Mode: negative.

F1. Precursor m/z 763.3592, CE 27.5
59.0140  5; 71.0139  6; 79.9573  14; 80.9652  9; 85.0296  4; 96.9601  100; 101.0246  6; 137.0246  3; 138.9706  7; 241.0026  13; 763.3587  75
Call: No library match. No formula scored well. By mass alone: 101.0246 C4H5O3-, 71.0139 C3H3O2-, 59.0140 C2H3O2-.

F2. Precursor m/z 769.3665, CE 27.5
55.0189  8 C3H3O-; 57.0346  5 C3H5O-; 59.0138  100 C2H3O2-; 71.0138  62 C3H3O2-; 73.0294  15 C3H5O2-; 81.0348  7 C5H5O-; 83.0141  9 C4H3O2-; 83.0503  3; 85.0295  46 C4H5O2-; 89.0244  26 C3H5O3-; 95.0139  5 C5H3O2-; 99.0088  11 C4H3O3-; 99.0452  7 C5H7O2-; 101.0244  38 C4H5O3-; 109.0298  11 C6H5O2-; 113.0246  26 C5H5O3-; 119.0347  7 C4H7O4-; 127.0402  42 C6H7O3-; 161.0456  21 C6H9O5-; 161.0604  5 C10H9O2-; 173.0455  5 C7H9O5-; 191.0565  6 C7H11O6-; 511.2692  3; 529.2816  39 C30H41O8-; 691.3344  90 C36H51O13- (C2H6O3 lost); 709.3410  4
Call: Ion C38H57O16-, likely [M+HCOO]- of C37H56O14; structure open. Confidence 0.78.

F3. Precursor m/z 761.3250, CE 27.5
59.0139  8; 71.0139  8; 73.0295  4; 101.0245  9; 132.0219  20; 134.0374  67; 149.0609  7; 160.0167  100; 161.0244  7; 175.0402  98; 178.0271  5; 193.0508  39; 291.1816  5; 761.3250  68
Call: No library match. No formula scored well. By mass alone: 101.0245 C4H5O3-, 71.0139 C3H3O2-, 59.0139 C2H3O2-.

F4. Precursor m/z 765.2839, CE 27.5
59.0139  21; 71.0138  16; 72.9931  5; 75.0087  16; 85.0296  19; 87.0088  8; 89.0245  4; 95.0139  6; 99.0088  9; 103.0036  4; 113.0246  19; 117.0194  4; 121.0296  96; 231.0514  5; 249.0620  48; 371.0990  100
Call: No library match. No formula scored well. By mass alone: 113.0246 C5H5O3-, 99.0088 C4H3O3-, 95.0139 C5H3O2-, 87.0088 C3H3O3-, 85.0296 C4H5O2-, 75.0087 C2H3O3-, 71.0138 C3H3O2-, 59.0139 C2H3O2-.

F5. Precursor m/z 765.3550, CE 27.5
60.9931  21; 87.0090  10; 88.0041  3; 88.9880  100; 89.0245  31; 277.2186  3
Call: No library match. No formula scored well. By mass alone: 89.0245 C3H5O3-, 87.0090 C3H3O3-.

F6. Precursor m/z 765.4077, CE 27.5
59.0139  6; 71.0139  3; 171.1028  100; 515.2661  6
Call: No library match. No formula scored well. By mass alone: 171.1028 C9H15O3-, 59.0139 C2H3O2-.

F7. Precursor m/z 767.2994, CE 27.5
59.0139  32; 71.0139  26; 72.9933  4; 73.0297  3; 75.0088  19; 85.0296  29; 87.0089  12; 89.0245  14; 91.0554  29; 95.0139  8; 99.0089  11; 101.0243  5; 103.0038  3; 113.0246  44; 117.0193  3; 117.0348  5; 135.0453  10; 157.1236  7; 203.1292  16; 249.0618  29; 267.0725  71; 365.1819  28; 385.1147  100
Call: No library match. No formula scored well. By mass alone: 157.1236 C9H17O2-, 113.0246 C5H5O3-, 99.0089 C4H3O3-, 95.0139 C5H3O2-, 91.0554 C7H7-, 89.0245 C3H5O3-, 87.0089 C3H3O3-, 85.0296 C4H5O2-, 75.0088 C2H3O3-, 71.0139 C3H3O2-, 59.0139 C2H3O2-.

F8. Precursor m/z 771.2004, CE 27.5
151.0038  9; 227.0351  4; 243.0306  6 C13H7O5-; 255.0301  6; 271.0253  67; 299.0202  100; 300.0279  27 C15H8O7-•; 301.0359  40 C15H9O7-; 462.0812  13 C21H18O12-•; 609.1476  18 C27H29O16- (C6H10O5 lost); 771.2010  37 precursor
Call: Tentatively Quercetin 3-galactoside-7-neohesperidoside, CC1OC(OC2C(Oc3cc(O)c4c(=O)c(OC5OC(CO)C(O)C(O)C5O)c(-c5ccc(O)c(O)c5)oc4c3)OC(CO)C(O)C2O)C(O)C(O)C1O or a related isomer (C33H40O21, [M-H]-). Class: Flavonoids. Confidence 0.53.
Possible structures for C33H40O21 [M-H]- (probability): CC1OC(Oc2c(-c3ccc(O)c(O)c3)oc3cc(OC4OC(CO)C(O)C(O)C4O)cc(O)c3c2=O)C(OC2OC(CO)C(O)C(O)C2O)C(O)C1O: 0.20; CC1OC(OC2C(Oc3c(-c4ccc(O)c(O)c4)oc4cc(OC5OC(CO)C(O)C(O)C5O)cc(O)c4c3=O)OC(CO)C(O)C2O)C(O)C(O)C1O: 0.15; Quercetin 3-galactoside-7-neohesperidoside, CC1OC(OC2C(Oc3cc(O)c4c(=O)c(OC5OC(CO)C(O)C(O)C5O)c(-c5ccc(O)c(O)c5)oc4c3)OC(CO)C(O)C2O)C(O)C(O)C1O: 0.13; quercetin 3-rutinoside-7-galactoside, CC1OC(OCC2OC(Oc3c(-c4ccc(O)c(O)c4)oc4cc(OC5OC(CO)C(O)C(O)C5O)cc(O)c4c3=O)C(O)C(O)C2O)C(O)C(O)C1O: 0.12; none of these: 0.40

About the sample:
Study organism: Crataegus pinnatifida
Acquired on: Q Exactive
Study: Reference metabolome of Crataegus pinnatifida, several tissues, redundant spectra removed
